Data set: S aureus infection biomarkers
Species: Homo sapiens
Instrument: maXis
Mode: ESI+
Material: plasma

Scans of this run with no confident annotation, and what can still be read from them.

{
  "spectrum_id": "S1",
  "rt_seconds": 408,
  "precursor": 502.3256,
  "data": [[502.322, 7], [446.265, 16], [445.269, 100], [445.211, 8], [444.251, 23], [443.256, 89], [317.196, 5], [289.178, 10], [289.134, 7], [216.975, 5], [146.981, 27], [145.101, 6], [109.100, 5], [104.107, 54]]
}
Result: Ion C24H50NNaO6P+, likely [M+Na]+ of C24H50NO6P; structure open. Likely class: Glycerophospholipids. Estimated probability 0.95.
Annotated peaks: 446.265 C20H42NNaO6P+ (C4H8 lost); 445.269 C21H43NaO6P+ (C3H7N lost); 444.251 C20H40NNaO6P+ (C4H10 lost); 443.256 C21H41NaO6P+ (C3H9N lost); 146.981 C2H5NaO4P+; 145.101 C11H13+; 109.100 C8H13+; 104.107 C5H14NO+

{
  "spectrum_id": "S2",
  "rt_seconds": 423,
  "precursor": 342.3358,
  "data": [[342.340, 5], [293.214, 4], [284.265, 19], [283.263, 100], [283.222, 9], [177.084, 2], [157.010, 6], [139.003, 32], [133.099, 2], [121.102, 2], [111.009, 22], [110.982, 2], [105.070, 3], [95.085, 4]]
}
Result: Best ion formula, uncertain: C21H44NO2+. This scan alone may not settle the call. Estimated probability 0.78.
Annotated peaks: 342.340 precursor; 283.263 C18H35O2+ (C3H9N lost); 95.085 C7H11+

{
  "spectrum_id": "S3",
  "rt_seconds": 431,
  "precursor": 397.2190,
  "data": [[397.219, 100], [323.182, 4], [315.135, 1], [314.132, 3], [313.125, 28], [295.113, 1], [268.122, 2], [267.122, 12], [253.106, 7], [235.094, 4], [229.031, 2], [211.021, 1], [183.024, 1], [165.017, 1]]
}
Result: The ion is C19H34NaO7+. This ion alone may not settle the call.

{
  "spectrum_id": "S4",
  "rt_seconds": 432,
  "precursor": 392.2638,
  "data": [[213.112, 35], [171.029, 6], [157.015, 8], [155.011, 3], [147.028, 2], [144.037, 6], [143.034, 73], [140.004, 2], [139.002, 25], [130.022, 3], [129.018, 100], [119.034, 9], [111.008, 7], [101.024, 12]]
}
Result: [M+NH4]+ of C19H34O7; a weak lead is CCCCCCCOC(=O)C(O)(CC(=O)OCCC)CC(=O)OCCC or something close to it. Estimated probability 0.50.
Annotated peaks: 213.112 C11H17O4+ (C8H21NO3 lost); 171.029 C7H7O5+; 143.034 C6H7O4+; 129.018 C5H5O4+; 119.034 C4H7O4+; 111.008 C5H3O3+; 101.024 C4H5O3+

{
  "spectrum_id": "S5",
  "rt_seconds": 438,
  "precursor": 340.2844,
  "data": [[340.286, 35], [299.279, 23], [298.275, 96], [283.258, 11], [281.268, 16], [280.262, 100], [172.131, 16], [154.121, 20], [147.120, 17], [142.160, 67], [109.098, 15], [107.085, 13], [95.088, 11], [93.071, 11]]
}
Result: Best ion formula, uncertain: C20H38NO3+. The call may need more than this one scan.

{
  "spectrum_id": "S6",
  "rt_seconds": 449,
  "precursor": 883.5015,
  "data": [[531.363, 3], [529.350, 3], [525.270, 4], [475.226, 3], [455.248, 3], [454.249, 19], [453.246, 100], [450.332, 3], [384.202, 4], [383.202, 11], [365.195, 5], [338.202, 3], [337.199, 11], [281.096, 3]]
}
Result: Ion C44H76NaO16+, likely [2M+Na]+ of C22H38O8; structure open. This ion alone may not settle the call. Estimated probability 0.78.
Annotated peaks: 453.246 C22H38NaO8+; 383.202 C27H27O2+; 337.199 C17H30NaO5+

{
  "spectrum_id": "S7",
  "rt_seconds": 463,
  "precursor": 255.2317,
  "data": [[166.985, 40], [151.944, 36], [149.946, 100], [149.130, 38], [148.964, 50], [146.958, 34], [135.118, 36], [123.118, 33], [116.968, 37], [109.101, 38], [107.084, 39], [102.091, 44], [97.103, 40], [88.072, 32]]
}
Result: Best ion formula, uncertain: C16H31O2+. Much of the strong signal is not assigned to this ion.

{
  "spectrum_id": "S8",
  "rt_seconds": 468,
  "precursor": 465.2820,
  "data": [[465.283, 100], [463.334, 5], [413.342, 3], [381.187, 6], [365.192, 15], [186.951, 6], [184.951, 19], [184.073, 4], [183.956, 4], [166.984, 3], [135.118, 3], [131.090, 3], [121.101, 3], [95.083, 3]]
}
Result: Small ions: 121.101 C9H13+.

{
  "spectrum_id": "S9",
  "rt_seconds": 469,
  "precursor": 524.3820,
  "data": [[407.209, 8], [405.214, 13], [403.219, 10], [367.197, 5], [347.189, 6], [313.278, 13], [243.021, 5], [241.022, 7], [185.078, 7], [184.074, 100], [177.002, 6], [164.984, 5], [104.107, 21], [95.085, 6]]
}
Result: Small ions: 104.107 C5H14NO+, 95.085 C7H11+.

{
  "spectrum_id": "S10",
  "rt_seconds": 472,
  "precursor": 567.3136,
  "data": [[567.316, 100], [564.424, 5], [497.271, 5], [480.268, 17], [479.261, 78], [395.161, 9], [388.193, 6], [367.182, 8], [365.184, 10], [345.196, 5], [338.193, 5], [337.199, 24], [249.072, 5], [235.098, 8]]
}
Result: Best ion formula, uncertain: C28H48NaO10+. Estimated probability 0.62.
Annotated peaks: 567.316 precursor; 497.271 C24H42NaO9+ (C4H6O lost); 480.268 C24H41NaO8+•; 479.261 C24H40NaO8+ (C4H8O2 lost); 337.199 C17H30NaO5+; 235.098 C13H15O4+

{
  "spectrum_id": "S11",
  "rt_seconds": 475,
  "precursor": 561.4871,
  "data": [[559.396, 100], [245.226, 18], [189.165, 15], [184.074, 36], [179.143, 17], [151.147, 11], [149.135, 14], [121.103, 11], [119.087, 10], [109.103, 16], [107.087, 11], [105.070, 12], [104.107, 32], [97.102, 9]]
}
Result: Small ions: 105.070 C8H9+, 104.107 C5H14NO+.

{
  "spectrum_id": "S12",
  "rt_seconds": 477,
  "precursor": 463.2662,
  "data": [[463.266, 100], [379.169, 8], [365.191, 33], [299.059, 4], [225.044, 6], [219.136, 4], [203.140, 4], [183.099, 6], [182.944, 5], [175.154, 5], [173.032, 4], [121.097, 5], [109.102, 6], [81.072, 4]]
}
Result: Small ions: 121.097 C4H13N2O2+.

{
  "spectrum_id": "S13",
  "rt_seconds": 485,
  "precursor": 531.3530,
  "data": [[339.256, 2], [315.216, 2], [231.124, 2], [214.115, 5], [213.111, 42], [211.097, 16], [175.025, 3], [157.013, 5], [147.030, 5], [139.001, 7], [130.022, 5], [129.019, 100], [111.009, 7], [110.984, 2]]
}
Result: Best ion formula, uncertain: C28H51O9+. This ion alone may not settle the call. Estimated probability 0.73.
Annotated peaks: 211.097 C11H15O4+; 157.013 C6H5O5+; 129.019 C5H5O4+; 111.009 C5H3O3+

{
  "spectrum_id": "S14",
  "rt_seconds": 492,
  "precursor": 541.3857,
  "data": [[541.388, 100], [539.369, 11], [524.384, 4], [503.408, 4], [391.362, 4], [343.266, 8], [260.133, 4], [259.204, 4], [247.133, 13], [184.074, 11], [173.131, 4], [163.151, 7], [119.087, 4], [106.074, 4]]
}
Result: Not annotated.

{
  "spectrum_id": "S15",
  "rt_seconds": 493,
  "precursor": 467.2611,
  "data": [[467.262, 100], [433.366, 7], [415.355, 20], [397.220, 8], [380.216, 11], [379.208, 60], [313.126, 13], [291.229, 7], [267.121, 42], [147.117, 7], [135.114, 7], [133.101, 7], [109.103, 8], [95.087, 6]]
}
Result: Best ion formula, uncertain: C23H40NaO8+. Estimated probability 0.54.
Annotated peaks: 467.262 precursor; 397.220 C19H34NaO7+ (C4H6O lost); 379.208 C19H32NaO6+ (C4H8O2 lost); 313.126 C13H22NaO7+ (C10H18O lost); 291.229 C17H32NaO2+ (C6H8O6 lost); 267.121 C12H20NaO5+; 147.117 C11H15+; 133.101 C10H13+
